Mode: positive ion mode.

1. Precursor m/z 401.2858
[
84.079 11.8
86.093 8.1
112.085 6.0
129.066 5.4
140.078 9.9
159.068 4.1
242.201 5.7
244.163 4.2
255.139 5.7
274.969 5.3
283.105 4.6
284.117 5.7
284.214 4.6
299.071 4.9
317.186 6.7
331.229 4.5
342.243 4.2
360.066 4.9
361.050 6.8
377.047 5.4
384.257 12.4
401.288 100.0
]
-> Tentative composition C18H37N6O4+. A better scan would help confirm this. tR 1.4 min.

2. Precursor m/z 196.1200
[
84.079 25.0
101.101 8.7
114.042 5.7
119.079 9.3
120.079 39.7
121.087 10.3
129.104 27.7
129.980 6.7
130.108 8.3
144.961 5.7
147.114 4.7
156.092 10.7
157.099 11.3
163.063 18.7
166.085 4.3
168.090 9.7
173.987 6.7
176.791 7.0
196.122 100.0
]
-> Neutral losses: C2H5NO2 to 121.087. tR 0.8 min.

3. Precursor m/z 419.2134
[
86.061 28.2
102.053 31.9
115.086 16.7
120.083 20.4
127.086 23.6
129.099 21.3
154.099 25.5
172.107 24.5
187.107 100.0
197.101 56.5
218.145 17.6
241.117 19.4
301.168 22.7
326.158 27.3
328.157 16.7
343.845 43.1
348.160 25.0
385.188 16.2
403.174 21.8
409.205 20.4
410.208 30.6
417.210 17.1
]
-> Small ions: 115.086 C5H11N2O+, 86.061 C4H8NO+. tR 0.7 min.

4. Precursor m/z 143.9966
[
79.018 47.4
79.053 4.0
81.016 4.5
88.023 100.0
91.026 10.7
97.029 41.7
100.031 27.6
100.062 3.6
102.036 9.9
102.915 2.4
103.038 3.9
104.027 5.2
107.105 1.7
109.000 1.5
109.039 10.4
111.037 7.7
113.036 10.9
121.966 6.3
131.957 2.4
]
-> Small ions: 97.029 C5H5O2+, 79.018 C5H3O+. tR 5.6 min.

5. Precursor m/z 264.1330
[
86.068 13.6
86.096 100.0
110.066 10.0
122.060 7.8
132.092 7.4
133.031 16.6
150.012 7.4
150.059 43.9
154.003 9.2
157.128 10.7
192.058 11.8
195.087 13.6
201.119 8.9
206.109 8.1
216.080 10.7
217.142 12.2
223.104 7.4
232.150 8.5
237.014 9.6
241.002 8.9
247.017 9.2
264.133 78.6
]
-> Tentative composition C11H19N3NaO3+. Another ion of the same compound would help confirm this. tR 1.0 min.

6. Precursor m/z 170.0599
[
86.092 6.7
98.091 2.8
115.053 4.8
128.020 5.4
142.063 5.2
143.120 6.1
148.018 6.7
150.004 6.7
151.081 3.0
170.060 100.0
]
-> The ion is C11H8NO+. A better scan would help confirm this. tR 0.9 min.

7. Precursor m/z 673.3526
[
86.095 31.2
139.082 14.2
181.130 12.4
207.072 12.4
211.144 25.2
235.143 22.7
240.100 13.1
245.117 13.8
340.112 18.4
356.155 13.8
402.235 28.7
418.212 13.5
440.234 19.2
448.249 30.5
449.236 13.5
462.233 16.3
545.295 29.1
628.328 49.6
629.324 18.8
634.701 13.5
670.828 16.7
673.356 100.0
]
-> Likely formula C31H50N6O9 ([M+Na]+, ion C31H50N6NaO9+). Another ion of the same compound would help confirm this. Estimated probability 0.86. tR 3.1 min.
Peaks:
m/z 245.117 C15H17O3+
m/z 628.328 C30H47N5NaO8+ (loss of CH3NO)
m/z 673.356 precursor

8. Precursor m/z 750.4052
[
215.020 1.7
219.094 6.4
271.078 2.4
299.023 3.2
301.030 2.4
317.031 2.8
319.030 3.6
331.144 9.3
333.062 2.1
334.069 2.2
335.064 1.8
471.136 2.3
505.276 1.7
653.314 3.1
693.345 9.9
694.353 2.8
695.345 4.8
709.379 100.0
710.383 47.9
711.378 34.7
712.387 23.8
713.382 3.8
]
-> Formula candidates: C39H60NO13+ (score 0.24, explains 92%). tR 9.4 min.

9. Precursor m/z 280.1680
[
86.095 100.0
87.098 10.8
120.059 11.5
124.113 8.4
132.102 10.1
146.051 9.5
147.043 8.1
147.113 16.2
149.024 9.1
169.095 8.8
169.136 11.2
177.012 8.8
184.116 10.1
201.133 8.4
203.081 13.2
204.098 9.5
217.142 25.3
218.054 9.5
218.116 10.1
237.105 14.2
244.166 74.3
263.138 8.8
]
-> Tentative composition C11H26N3O3S+. Another ion of the same compound would help confirm this. Estimated probability 0.86. tR 1.1 min.
Peaks:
m/z 86.095 C5H12N+ (loss of C6H14N2O3S)
m/z 120.059 C3H10N3S+ (loss of C8H16O3)
m/z 132.102 C6H14NO2+ (loss of C5H12N2OS)
m/z 147.043 C9H7O2+ (loss of C2H19N3OS)
m/z 147.113 C6H15N2O2+ (loss of C5H11NOS)
m/z 184.116 C10H18NS+ (loss of CH8N2O3)
m/z 244.166 C11H22N3O3+ (loss of H4S)

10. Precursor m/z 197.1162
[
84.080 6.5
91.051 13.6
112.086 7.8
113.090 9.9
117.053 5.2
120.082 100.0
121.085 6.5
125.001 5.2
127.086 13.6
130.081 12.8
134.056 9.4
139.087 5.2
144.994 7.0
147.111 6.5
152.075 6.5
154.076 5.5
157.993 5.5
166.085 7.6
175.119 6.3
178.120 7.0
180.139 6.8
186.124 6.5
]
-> Small ions: 117.053 C5H9O3+. tR 0.6 min.

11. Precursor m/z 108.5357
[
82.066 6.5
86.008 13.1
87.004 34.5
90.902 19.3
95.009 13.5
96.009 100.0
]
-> Not annotated. tR 4.6 min.

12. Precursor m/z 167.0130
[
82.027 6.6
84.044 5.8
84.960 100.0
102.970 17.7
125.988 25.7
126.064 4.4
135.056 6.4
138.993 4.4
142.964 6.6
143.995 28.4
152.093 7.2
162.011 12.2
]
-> Likely inorganic or metal-containing ion. Estimated probability 0.80. tR 4.6 min.

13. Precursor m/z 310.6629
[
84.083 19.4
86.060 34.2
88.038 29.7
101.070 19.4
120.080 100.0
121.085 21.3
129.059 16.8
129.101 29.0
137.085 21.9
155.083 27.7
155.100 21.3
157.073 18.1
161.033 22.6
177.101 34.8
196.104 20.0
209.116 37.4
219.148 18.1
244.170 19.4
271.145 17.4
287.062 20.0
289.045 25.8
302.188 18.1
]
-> Small ions: 101.070 C4H9N2O+, 88.038 C3H6NO2+, 86.060 C4H8NO+. tR 0.9 min.

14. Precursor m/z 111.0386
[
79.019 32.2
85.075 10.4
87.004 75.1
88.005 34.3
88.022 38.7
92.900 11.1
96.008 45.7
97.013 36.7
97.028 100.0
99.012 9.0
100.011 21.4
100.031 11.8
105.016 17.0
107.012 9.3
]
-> Unknown. tR 5.0 min.

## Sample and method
MS platform: maXis
Method: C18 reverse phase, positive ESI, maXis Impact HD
Run type: blank
Data set: HMP cultures full set
Keywords: bacteria, cultures, gut
